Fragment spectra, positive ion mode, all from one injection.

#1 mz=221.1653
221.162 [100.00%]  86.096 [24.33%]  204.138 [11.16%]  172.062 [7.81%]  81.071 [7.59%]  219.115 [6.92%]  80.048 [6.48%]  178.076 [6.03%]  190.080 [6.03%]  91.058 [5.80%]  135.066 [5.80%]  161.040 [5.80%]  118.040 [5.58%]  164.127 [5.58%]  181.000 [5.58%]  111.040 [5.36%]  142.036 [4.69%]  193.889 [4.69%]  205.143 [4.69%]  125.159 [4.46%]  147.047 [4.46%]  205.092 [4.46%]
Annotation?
Losses from the precursor: NH3 to 204.138. Fragments with one fitting formula: 86.096 C5H12N+. No confident formula. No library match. RT = 135 s

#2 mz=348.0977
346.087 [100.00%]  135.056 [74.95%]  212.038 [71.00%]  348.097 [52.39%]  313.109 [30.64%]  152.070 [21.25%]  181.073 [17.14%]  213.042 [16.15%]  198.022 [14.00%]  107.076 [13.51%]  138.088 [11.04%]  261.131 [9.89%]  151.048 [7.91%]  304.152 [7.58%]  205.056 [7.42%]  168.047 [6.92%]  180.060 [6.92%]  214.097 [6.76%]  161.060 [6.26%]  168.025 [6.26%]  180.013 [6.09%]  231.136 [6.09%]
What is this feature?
Fragments with one fitting formula: 152.070 C8H10NO2+. No confident formula. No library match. RT = 139 s

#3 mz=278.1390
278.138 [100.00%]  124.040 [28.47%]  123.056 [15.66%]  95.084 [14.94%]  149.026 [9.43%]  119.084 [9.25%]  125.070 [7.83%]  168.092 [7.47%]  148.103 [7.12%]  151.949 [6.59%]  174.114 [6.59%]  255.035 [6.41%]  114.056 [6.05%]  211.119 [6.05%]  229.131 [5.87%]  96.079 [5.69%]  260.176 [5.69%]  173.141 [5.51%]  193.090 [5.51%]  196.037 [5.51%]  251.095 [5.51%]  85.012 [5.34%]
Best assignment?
Composition C15H20NO4+; not identified further. This scan alone may not settle the call. RT = 142 s

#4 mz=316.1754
196.134 [100.00%][C11H18NO2+]  316.175 [70.90%][C15H26NO6+ (precursor)]  154.123 [38.33%][C9H16NO+]  166.123 [35.25%][C10H16NO+]  220.134 [33.18%][C13H18NO2+]  298.165 [18.51%][C15H24NO5+]  280.155 [18.01%]  250.144 [14.95%][C14H20NO3+]  262.143 [14.31%][C15H20NO3+]  197.138 [10.06%]  221.136 [5.18%]  155.127 [4.62%]  263.148 [4.29%]  138.128 [3.54%]  167.126 [3.16%]  281.158 [2.67%]  97.028 [2.13%]
Identity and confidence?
C15H26NO6+; most likely C15H25NO6 as [M+H]+. No structure assigned. RT = 161 s

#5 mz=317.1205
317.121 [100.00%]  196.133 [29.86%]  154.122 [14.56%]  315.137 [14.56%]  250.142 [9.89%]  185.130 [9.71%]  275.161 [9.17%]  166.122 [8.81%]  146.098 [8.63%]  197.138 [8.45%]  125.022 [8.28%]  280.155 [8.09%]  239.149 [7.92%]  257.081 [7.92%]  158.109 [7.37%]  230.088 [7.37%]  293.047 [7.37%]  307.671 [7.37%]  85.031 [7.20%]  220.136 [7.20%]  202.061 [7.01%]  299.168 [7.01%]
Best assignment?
Fragments with one fitting formula: 154.122 C9H16NO+. No confident formula. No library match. RT = 163 s

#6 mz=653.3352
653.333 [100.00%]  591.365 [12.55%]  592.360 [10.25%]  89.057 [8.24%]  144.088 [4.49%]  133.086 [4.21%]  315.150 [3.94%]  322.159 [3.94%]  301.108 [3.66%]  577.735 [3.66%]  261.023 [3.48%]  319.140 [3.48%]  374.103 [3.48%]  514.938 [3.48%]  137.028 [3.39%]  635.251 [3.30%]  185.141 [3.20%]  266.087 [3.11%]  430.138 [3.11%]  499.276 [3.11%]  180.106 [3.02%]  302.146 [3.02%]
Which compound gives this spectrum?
Ion formula probably C28H54NaO15+. This ion alone may not settle the call. RT = 179 s

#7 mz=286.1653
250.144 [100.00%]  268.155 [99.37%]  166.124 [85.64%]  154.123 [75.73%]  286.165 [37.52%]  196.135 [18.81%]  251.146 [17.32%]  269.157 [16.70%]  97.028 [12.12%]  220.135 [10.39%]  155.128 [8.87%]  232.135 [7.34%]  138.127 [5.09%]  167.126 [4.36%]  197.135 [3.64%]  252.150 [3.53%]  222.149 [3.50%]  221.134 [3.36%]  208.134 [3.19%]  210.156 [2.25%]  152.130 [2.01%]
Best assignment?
Composition C14H24NO5+; not identified further. This ion alone may not settle the call. RT = 181 s

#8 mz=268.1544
250.144 [100.00%][C14H20NO3+]  166.123 [77.20%][C10H16NO+]  154.123 [73.19%][C9H16NO+]  268.155 [69.58%][C14H22NO4+ (precursor)]  97.027 [22.74%][C5H5O2+]  251.145 [19.24%]  167.125 [9.92%]  232.132 [8.76%]  204.139 [5.32%][C13H18NO+]  208.134 [5.04%]  180.139 [4.55%]  138.130 [4.49%]  155.127 [4.17%]  166.097 [3.89%]  222.144 [3.56%]  99.045 [3.07%]  89.063 [2.25%]  228.194 [2.19%]  236.165 [2.14%]  218.079 [2.08%]  222.125 [2.08%]  224.074 [2.08%]
Best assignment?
Ion formula probably C14H22NO4+. This ion alone may not settle the call. RT = 183 s

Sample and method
Source: Homo sapiens
Mass spectrometer: maXis impact HD
Study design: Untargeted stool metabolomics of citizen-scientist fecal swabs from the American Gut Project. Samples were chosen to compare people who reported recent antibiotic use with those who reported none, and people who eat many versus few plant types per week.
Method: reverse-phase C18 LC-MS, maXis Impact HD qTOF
Extract: 90% ethanol-water
Material: stool (fecal swab)
Project: American Gut Phase 1 - Metabolomics
